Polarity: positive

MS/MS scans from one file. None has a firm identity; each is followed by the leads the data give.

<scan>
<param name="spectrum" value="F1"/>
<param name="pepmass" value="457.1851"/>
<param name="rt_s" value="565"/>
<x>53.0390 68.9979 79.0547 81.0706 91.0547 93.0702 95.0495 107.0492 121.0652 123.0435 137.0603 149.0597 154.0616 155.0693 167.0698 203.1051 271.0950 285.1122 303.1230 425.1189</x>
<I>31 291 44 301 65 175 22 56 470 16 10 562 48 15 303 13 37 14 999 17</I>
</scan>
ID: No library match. No confident formula. Low-mass fragments fit 121.0652 C8H9O+, 107.0492 C7H7O+, 93.0702 C7H9+, 91.0547 C7H7+, 81.0706 C6H9+.

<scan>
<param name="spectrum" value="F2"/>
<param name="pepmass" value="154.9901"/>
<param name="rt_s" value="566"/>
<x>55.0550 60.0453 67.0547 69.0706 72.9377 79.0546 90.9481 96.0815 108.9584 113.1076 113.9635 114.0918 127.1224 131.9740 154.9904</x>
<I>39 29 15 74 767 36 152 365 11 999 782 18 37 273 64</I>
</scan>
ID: Likely inorganic or metal-containing ion. Confidence 0.80.

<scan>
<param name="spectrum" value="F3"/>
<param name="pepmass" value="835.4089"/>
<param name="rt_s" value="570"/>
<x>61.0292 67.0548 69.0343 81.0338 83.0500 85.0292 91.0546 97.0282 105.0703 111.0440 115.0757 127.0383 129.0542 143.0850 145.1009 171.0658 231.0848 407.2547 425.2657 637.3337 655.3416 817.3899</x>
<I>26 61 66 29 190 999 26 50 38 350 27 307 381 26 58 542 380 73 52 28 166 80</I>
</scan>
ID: Tentative composition C41H64NaO16+. Confidence 0.58.
Peak formulas, by exact mass: 425.2657 C25H38NaO4+ | 407.2547 C25H36NaO3+ | 231.0848 C8H16NaO6+ | 171.0658 C8H11O4+ | 145.1009 C11H13+ | 129.0542 C6H9O3+ | 127.0383 C6H7O3+ | 111.0440 C6H7O2+ | 97.0282 C5H5O2+ | 85.0292 C4H5O2+ | 83.0500 C5H7O+ | 69.0343 C4H5O+ | 67.0548 C5H7+
Candidates for C41H64O16 [M+Na]+, with the chance of each: CC1OC(OC2C(O)C(C)OC(OC3C(O)C(C)OC(OC4CCC5(C)C(CCC6C5CCC5(C)C(C7=CC(=O)OC7)CCC65O)C4)C3O)C2O)C(O)C(O)C1O (0.07) | CC1OC(OC2C(C)OC(OC3C(C)OC(OC4CCC5(C)C(CCC6C5CCC5(C)C(C7=CC(=O)OC7)CCC65O)C4)C(O)C3O)C(O)C2O)C(O)C(O)C1O (0.05) | none of these (0.88)

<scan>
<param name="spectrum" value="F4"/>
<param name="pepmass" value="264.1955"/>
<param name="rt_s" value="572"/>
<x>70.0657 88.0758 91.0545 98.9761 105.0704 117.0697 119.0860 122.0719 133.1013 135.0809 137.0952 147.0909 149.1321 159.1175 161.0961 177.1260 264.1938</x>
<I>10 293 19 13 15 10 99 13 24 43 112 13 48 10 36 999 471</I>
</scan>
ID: C16H26NO2+; most likely C16H25NO2 as [M+H]+. No structure assigned.

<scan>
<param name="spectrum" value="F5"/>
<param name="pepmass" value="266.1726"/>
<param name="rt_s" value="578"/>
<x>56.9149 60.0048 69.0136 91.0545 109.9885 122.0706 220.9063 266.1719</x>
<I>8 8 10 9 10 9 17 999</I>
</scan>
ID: Composition C13H25NNaO3+; not identified further. Another ion of the same compound would help confirm this.

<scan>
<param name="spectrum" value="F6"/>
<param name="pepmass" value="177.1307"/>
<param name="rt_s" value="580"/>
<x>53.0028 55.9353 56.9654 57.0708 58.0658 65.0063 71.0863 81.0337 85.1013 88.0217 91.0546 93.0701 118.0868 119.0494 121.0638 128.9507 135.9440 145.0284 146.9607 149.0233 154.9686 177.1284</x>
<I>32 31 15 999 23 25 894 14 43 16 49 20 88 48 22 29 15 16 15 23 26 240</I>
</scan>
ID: C9H21OS+; most likely C9H20OS as [M+H]+. No structure assigned. Confidence 0.86.
Peak formulas, by exact mass: 85.1013 C6H13+ loss of C3H8OS | 71.0863 C5H11+ | 57.0708 C4H9+

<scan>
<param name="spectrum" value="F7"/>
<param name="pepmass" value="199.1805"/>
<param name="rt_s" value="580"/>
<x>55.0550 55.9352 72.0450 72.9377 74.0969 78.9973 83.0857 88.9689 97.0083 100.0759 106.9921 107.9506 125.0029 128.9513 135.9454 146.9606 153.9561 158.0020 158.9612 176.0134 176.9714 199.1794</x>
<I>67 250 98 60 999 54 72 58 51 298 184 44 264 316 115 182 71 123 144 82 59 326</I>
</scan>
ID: Tentative composition C11H23N2O+. This spectrum alone may not be enough to confirm it.

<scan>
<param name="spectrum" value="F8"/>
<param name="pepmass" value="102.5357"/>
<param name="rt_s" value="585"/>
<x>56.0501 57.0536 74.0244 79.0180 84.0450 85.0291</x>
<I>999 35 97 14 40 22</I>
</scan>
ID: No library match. No confident formula.

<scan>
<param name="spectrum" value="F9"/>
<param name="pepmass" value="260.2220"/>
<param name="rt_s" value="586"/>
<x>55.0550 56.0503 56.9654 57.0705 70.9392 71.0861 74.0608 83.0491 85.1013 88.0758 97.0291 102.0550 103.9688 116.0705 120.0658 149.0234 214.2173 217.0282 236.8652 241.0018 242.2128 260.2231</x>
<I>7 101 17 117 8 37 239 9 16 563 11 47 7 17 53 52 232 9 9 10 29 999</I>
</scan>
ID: C14H30NO3+; most likely C14H29NO3 as [M+H]+. No structure assigned. Confidence 0.97.
Peak formulas, by exact mass: 260.2231 C14H30NO3+ (precursor) | 242.2128 C14H28NO2+ loss of H2O | 214.2173 C13H28NO+ loss of CH2O2 | 120.0658 C4H10NO3+ | 102.0550 C4H8NO2+ | 88.0758 C4H10NO+ | 74.0608 C3H8NO+ | 71.0861 C5H11+ | 57.0705 C4H9+ | 56.0503 C3H6N+
Candidates for C14H29NO3 [M+H]+, with the chance of each: CCCCCCCCCCN(CCO)CC(=O)O (in silico) (0.07) | CCCCCCCCCCNC(C(=O)O)C(C)O (0.04) | none of these (0.89)

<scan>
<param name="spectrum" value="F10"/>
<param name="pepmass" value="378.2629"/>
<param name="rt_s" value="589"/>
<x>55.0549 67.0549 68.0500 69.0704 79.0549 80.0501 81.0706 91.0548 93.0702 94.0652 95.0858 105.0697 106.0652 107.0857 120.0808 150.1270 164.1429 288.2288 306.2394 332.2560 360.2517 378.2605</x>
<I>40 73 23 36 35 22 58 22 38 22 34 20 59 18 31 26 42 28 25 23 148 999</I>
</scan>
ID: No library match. No confident formula. Low-mass fragments fit 164.1429 C11H18N+, 120.0808 C8H10N+, 107.0857 C8H11+, 106.0652 C7H8N+, 105.0697 C8H9+, 95.0858 C7H11+, 94.0652 C6H8N+, 93.0702 C7H9+, 91.0548 C7H7+, 81.0706 C6H9+, 80.0501 C5H6N+, 79.0549 C6H7+, 69.0704 C5H9+, 68.0500 C4H6N+, 67.0549 C5H7+, 55.0549 C4H7+. Commonly read as 120.0808 (phenylalanine immonium), though other structures fit.

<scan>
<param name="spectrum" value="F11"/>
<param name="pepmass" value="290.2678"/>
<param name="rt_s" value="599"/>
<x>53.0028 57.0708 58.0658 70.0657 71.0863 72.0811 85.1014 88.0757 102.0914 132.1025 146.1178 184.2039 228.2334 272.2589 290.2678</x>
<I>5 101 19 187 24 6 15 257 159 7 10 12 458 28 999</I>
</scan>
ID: [M+H]+ of C16H35NO3; a weak lead is 2-[decyl-[2-(2-hydroxyethoxy)ethyl]amino]ethanol, CCCCCCCCCCN(CCO)CCOCCO or something close to it. Confidence 0.69.
Peak formulas, by exact mass: 290.2678 C16H36NO3+ (precursor) | 272.2589 C16H34NO2+ loss of H2O | 228.2334 C14H30NO+ loss of C2H6O2 | 102.0914 C5H12NO+ | 88.0757 C4H10NO+ | 71.0863 C5H11+ | 70.0657 C4H8N+ | 58.0658 C3H8N+ | 57.0708 C4H9+
Candidates for C16H35NO3 [M+H]+, with the chance of each: 2-[decyl-[2-(2-hydroxyethoxy)ethyl]amino]ethanol, CCCCCCCCCCN(CCO)CCOCCO (0.69) | none of these (0.31)

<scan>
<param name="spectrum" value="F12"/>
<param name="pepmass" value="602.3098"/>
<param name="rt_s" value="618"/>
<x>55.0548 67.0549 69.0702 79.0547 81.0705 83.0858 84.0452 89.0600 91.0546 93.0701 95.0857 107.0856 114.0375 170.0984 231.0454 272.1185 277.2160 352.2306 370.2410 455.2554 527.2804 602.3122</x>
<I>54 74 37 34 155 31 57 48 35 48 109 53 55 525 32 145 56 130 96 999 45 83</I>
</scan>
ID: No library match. No confident formula. Low-mass fragments fit 107.0856 C8H11+, 95.0857 C7H11+, 84.0452 C4H6NO+, 81.0705 C6H9+, 67.0549 C5H7+, 55.0548 C4H7+.

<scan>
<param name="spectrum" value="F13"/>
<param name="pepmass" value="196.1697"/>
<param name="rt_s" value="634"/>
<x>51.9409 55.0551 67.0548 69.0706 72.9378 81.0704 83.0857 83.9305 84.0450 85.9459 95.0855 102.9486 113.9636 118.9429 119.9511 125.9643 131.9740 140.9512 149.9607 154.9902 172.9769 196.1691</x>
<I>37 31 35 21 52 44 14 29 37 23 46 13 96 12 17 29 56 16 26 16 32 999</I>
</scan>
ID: Tentative composition C12H22NO+.

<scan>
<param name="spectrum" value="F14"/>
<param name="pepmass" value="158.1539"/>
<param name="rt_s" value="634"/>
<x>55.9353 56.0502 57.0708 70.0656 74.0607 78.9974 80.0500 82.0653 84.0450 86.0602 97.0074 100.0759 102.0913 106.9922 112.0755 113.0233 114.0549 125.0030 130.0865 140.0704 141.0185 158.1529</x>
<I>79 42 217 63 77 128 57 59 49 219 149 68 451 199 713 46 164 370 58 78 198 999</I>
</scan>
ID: C9H20NO+; most likely C9H19NO as [M+H]+. No structure assigned. Some main peaks are unassigned, so the spectrum may be mixed.

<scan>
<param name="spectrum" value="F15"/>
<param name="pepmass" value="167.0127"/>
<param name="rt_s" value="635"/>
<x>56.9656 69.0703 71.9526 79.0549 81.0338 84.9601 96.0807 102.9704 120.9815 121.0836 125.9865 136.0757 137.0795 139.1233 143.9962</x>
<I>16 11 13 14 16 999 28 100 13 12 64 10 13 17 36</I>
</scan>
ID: Likely inorganic or metal-containing ion. Confidence 0.80.

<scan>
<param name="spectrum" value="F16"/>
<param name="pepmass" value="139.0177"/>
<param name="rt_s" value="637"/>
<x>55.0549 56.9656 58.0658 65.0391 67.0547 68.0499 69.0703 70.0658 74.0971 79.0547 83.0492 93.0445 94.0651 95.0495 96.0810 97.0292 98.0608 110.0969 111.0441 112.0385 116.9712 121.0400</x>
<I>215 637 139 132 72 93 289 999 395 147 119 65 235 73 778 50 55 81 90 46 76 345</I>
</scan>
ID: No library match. No confident formula. Low-mass fragments fit 93.0445 C5H5N2+, 65.0391 C5H5+, 55.0549 C4H7+.

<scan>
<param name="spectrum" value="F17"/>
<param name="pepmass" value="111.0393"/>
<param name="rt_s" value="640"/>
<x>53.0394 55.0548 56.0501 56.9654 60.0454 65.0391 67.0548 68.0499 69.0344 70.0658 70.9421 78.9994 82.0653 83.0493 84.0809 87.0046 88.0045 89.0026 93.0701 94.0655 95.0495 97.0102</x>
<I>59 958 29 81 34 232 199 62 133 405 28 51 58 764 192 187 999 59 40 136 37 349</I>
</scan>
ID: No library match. No confident formula.

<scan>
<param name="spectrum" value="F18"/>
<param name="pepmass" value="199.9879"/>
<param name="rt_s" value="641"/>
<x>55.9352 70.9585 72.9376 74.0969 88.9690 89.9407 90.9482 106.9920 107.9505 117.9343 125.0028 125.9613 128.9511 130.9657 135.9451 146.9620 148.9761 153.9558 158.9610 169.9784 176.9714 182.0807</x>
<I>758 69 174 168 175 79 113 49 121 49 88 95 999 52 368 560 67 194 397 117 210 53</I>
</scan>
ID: Likely inorganic or metal-containing ion. Confidence 0.80.

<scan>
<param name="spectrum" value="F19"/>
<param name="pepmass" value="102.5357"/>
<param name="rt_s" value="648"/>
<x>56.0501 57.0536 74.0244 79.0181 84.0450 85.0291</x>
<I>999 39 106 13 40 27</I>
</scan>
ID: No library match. No confident formula.

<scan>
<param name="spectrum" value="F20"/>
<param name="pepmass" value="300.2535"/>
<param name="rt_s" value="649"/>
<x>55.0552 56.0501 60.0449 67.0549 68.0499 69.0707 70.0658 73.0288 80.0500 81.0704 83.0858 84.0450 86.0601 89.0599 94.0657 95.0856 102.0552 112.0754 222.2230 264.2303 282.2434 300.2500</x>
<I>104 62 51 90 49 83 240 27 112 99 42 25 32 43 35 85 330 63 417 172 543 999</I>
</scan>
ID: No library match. No confident formula. Precursor loses H2O to 282.2434. Low-mass fragments fit 102.0552 C4H8NO2+, 95.0856 C7H11+, 94.0657 C6H8N+, 89.0599 C4H9O2+, 86.0601 C4H8NO+, 83.0858 C6H11+, 81.0704 C6H9+, 80.0500 C5H6N+, 73.0288 C3H5O2+, 70.0658 C4H8N+, 68.0499 C4H6N+, 67.0549 C5H7+, 60.0449 C2H6NO+, 56.0501 C3H6N+. Commonly read as 70.0658 (proline immonium), though other structures fit.

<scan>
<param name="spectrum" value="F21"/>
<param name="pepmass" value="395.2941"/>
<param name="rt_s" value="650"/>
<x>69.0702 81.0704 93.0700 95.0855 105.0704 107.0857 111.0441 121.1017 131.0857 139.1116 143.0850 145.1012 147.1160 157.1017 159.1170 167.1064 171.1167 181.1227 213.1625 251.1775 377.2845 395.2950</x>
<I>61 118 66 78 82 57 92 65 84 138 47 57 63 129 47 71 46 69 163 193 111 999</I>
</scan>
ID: Composition C27H39O2+; not identified further. Confidence 0.99.
Peak formulas, by exact mass: 395.2950 C27H39O2+ (precursor) | 377.2845 C27H37O+ loss of H2O | 181.1227 C11H17O2+ | 171.1167 C13H15+ | 167.1064 C10H15O2+ | 159.1170 C12H15+ | 157.1017 C12H13+ | 147.1160 C11H15+ | 145.1012 C11H13+ | 143.0850 C11H11+ | 139.1116 C9H15O+ | 131.0857 C10H11+ | 121.1017 C9H13+ | 111.0441 C6H7O2+ | 107.0857 C8H11+ | 105.0704 C8H9+ | 95.0855 C7H11+ | 93.0700 C7H9+ | 81.0704 C6H9+ | 69.0702 C5H9+

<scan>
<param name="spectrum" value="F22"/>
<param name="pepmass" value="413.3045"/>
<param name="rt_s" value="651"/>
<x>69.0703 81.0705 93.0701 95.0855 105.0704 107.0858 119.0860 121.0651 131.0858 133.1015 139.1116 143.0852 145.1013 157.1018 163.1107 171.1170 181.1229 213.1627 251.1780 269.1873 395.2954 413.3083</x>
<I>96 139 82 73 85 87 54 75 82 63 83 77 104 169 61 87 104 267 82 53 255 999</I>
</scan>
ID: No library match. No confident formula. Precursor loses H2O to 395.2954. Low-mass fragments fit 171.1170 C13H15+, 157.1018 C12H13+, 145.1013 C11H13+, 143.0852 C11H11+, 133.1015 C10H13+, 131.0858 C10H11+, 121.0651 C8H9O+, 119.0860 C9H11+, 107.0858 C8H11+, 105.0704 C8H9+, 95.0855 C7H11+, 93.0701 C7H9+, 81.0705 C6H9+, 69.0703 C5H9+.
